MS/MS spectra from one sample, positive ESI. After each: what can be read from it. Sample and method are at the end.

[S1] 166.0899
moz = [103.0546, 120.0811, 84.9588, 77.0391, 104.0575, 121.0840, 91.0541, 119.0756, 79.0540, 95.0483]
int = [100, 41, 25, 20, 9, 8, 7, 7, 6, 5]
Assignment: [M+H]+ of C9H11NO2; a weak lead is Phenylalanine, NC(Cc1ccccc1)C(=O)O or something close to it. (p = 0.53). It comes off at 61 s.
Fragment ions: 120.0811 = C8H10N+ (loss of CH2O2); 103.0546 = C8H7+ (loss of CH5NO2); 95.0483 = C6H7O+ (loss of C3H5NO); 91.0541 = C7H7+ (loss of C2H5NO2); 79.0540 = C6H7+ (loss of C3H5NO2); 77.0391 = C6H5+ (loss of C3H7NO2)
Possible structures for C9H11NO2 [M+H]+ (probability): Phenylalanine, NC(Cc1ccccc1)C(=O)O: 35%; not listed: 65%

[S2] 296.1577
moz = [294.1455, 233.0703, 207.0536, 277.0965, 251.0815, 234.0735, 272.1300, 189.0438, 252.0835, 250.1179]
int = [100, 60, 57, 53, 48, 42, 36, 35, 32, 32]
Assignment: Likely calcium adduct ion: CaC11H30NO3S+. (p = 0.54). It comes off at 213 s.

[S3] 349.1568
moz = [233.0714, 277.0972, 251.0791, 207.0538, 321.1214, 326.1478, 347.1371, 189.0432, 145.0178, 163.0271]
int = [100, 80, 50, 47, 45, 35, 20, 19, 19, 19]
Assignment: Reads as metal adduct ion. (p = 0.73). It comes off at 217 s.

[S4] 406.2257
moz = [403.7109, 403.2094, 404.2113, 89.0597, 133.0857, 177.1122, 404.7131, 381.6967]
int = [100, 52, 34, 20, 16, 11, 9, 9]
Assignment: Best ion formula, uncertain: C22H32NO6+. This spectrum alone may not be enough to confirm it. It comes off at 229 s.

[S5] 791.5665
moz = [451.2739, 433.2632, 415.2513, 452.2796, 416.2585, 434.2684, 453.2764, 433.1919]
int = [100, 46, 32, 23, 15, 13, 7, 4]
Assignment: Best ion formula, uncertain: C48H80KO6+. Another ion of the same compound would help confirm this. Much of the strong signal is not assigned to this ion. It comes off at 440 s.

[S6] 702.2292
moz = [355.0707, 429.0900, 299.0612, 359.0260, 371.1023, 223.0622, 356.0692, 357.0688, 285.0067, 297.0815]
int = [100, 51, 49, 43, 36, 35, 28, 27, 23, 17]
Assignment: Reads as siloxane background ion. (p = 0.95). It comes off at 603 s.

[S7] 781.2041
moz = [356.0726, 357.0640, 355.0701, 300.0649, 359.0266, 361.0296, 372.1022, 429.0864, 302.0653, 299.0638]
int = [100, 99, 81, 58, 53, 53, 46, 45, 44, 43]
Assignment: Reads as siloxane background ion. This scan alone may not settle the call. (p = 0.93). It comes off at 640 s.

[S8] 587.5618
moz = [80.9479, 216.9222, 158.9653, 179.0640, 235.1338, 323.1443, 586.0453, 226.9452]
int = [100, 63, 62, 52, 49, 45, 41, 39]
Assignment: Reads as inorganic or metal-containing ion. This scan alone may not settle the call. (p = 0.78). It comes off at 671 s.

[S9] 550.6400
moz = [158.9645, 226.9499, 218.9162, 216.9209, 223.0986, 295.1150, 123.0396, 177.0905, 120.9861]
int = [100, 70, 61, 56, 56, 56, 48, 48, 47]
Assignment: Reads as inorganic or metal-containing ion. This scan alone may not settle the call. (p = 0.75). It comes off at 691 s.

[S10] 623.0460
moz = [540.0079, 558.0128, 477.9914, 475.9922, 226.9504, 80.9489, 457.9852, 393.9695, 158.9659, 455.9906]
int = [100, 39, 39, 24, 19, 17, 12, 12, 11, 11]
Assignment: Reads as inorganic or metal-containing ion. This scan alone may not settle the call. (p = 0.78). It comes off at 709 s.

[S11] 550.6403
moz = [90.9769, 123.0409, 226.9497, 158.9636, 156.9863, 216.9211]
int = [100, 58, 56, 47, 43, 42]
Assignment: Reads as inorganic or metal-containing ion. (p = 0.80). It comes off at 726 s.

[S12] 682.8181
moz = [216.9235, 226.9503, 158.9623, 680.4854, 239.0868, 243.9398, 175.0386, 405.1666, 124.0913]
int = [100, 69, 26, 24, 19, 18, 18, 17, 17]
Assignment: Likely salt cluster ion: C8H12O19SNa7K2+. (p = 0.56). It comes off at 735 s.

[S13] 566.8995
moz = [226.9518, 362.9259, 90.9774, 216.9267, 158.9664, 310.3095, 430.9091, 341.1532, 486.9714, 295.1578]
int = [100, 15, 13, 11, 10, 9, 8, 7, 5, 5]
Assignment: Reads as inorganic or metal-containing ion. (p = 0.80). It comes off at 750 s.

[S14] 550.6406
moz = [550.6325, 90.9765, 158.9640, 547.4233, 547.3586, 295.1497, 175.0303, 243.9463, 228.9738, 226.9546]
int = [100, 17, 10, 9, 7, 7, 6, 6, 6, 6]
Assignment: Reads as inorganic or metal-containing ion. This scan alone may not settle the call. (p = 0.72). It comes off at 758 s.

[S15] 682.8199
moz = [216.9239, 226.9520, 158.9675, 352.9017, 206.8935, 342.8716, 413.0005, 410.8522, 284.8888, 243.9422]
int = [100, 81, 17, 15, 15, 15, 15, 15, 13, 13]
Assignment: Reads as inorganic or metal-containing ion. (p = 0.80). It comes off at 781 s.

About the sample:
Organism or sample type: Homo sapiens
Instrument: maXis
Preparation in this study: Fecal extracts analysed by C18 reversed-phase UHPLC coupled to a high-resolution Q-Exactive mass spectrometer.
Clinical group: Crohn's disease
Material: feces
Study: IBD Severity Part 2 Human Samples
Tags: Human, IBD, Fecal, Serum
